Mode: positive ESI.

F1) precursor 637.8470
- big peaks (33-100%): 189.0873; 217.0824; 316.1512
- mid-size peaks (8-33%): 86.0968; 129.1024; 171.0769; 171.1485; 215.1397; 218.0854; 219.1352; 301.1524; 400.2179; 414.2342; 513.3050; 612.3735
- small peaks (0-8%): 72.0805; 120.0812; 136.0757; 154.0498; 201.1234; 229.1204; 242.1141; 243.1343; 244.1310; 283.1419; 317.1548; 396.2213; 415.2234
Fragments with one fitting formula: 86.0968 C5H12N+, 72.0805 C4H10N+. No formula scored well. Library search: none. tR 208 s.

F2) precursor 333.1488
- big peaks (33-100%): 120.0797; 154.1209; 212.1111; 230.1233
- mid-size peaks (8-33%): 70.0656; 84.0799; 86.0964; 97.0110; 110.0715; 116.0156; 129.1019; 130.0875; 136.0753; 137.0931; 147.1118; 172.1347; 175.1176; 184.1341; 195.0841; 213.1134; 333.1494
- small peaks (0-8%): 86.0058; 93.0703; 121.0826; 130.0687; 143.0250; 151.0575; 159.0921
Fragments with one fitting formula: 172.1347 C9H18NO2+, 93.0703 C7H9+, 86.0964 C5H12N+, 84.0799 C5H10N+, 70.0656 C4H8N+. Formula candidates: C14H25N2O5S+ 0.18. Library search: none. tR 205 s.

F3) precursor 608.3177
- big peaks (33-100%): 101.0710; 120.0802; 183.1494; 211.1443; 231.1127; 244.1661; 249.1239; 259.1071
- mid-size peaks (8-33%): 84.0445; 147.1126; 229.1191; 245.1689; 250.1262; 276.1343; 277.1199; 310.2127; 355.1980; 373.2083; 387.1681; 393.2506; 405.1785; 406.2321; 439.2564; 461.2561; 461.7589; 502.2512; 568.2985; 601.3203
Fragments with one fitting formula: 101.0710 C4H9N2O+. No formula scored well. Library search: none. tR 204 s.

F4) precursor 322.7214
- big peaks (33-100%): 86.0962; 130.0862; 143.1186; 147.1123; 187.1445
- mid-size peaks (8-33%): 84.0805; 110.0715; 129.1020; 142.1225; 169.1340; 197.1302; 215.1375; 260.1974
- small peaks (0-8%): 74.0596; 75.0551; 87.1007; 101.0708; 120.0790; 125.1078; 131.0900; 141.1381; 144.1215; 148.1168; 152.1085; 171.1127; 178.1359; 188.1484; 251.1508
Fragments with one fitting formula: 86.0962 C5H12N+, 84.0805 C5H10N+. No formula scored well. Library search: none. tR 211 s.

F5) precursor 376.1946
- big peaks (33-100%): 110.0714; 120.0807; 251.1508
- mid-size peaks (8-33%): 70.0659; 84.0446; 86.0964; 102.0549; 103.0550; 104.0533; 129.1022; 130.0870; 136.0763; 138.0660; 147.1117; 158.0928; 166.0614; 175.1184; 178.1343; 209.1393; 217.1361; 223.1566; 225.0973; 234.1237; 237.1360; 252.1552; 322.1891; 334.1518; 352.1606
Fragments with one fitting formula: 102.0549 C4H8NO2+, 86.0964 C5H12N+, 70.0659 C4H8N+. Formula candidates: C17H30NO8+ 0.15. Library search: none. tR 205 s.

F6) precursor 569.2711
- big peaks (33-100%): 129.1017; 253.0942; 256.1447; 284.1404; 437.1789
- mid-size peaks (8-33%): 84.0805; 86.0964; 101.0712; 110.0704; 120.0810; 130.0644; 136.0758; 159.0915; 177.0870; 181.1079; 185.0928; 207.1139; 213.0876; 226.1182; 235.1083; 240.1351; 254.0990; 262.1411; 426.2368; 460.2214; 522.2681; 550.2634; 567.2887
Fragments with one fitting formula: 101.0712 C4H9N2O+, 86.0964 C5H12N+, 84.0805 C5H10N+. No formula scored well. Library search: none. tR 208 s.

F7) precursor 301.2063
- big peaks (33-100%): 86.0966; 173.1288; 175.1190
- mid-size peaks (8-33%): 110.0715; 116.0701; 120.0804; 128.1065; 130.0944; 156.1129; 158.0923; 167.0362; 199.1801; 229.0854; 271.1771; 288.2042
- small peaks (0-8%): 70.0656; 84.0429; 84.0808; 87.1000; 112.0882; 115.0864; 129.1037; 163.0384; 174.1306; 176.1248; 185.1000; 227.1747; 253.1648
Fragments with one fitting formula: 115.0864 C5H11N2O+, 86.0966 C5H12N+, 70.0656 C4H8N+. No formula scored well. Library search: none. tR 203 s.

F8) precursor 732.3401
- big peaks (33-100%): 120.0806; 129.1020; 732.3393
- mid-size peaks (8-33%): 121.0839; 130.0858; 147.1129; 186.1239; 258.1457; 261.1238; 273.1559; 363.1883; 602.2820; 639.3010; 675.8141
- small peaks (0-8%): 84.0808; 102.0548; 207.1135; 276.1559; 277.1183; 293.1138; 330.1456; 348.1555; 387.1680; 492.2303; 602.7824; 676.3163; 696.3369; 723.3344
Fragments with one fitting formula: 102.0548 C4H8NO2+, 84.0808 C5H10N+. No formula scored well. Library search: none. tR 208 s.

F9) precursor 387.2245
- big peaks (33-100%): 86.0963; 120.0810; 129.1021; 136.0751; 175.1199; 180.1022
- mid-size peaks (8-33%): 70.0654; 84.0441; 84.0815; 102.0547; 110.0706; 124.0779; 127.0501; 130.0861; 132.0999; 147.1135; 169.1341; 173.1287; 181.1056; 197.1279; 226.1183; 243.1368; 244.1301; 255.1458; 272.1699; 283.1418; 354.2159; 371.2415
Fragments with one fitting formula: 102.0547 C4H8NO2+, 86.0963 C5H12N+, 84.0815 C5H10N+, 70.0654 C4H8N+. No formula scored well. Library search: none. tR 207 s.

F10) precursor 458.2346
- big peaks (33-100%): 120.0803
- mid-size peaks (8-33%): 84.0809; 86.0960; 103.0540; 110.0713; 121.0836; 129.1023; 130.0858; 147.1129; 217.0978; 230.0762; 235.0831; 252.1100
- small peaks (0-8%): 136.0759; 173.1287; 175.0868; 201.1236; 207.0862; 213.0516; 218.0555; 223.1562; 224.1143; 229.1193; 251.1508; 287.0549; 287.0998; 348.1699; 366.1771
Fragments with one fitting formula: 86.0960 C5H12N+, 84.0809 C5H10N+. No formula scored well. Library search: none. tR 212 s.

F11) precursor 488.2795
- big peaks (33-100%): 110.0708 [C5H8N3+]; 120.0806; 129.1021; 136.0757 [C8H10NO+]
- mid-size peaks (8-33%): 70.0652 [C4H8N+]; 84.0804 [C5H10N+]; 86.0958 [C5H12N+]; 102.0547 [C4H8NO2+]; 121.0851; 130.0865 [C6H12NO2+]; 147.1122 [C6H15N2O2+]; 159.0905 [C10H11N2+]; 173.1269 [C8H17N2O2+]; 175.1183; 183.1490 [C10H19N2O+]; 187.1074 [C8H15N2O3+]; 191.1206; 197.1281 [C10H17N2O2+]; 201.1244 [C9H17N2O3+]; 209.1413; 223.1079 [C11H15N2O3+]; 229.1574 [C16H21O+]; 234.1252; 237.1364 [C16H17N2+]; 251.1507; 258.1465; 431.7380; 454.2377 [C25H32N3O5+]
Tentative composition C26H38N3O6+. Another ion of the same compound would help confirm this. (p = 0.73). tR 207 s.

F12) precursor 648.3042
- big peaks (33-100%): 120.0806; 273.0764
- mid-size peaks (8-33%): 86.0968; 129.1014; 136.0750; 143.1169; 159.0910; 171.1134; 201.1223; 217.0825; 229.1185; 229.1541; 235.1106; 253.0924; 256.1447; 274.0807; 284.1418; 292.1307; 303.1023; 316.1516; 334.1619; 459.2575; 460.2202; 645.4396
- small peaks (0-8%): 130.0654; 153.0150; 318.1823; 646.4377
Fragments with one fitting formula: 130.0654 C9H8N+, 86.0968 C5H12N+. No formula scored well. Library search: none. tR 212 s.

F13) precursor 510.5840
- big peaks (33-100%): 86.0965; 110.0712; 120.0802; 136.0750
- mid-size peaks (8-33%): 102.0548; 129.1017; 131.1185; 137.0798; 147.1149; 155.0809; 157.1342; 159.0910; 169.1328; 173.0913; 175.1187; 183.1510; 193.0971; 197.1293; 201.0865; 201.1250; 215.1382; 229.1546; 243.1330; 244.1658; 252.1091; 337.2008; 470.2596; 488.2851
Fragments with one fitting formula: 102.0548 C4H8NO2+, 86.0965 C5H12N+. No formula scored well. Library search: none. tR 200 s.

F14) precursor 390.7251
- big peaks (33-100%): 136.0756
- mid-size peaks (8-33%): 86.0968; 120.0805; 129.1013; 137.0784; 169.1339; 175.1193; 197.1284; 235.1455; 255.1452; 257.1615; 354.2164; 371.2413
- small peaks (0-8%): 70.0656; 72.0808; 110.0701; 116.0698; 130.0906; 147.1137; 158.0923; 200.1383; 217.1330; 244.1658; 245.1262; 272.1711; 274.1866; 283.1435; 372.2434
Fragments with one fitting formula: 86.0968 C5H12N+, 72.0808 C4H10N+, 70.0656 C4H8N+. No formula scored well. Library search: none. tR 208 s.

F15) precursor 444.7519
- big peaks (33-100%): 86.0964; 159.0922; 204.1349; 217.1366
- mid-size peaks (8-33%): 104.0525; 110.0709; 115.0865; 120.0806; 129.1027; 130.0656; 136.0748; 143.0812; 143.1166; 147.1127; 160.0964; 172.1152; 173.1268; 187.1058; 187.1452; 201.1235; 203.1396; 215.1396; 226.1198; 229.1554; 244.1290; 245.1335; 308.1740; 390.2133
Fragments with one fitting formula: 115.0865 C5H11N2O+, 86.0964 C5H12N+. No formula scored well. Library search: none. tR 205 s.

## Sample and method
Species: Mus musculus
Instrument: impact
Method: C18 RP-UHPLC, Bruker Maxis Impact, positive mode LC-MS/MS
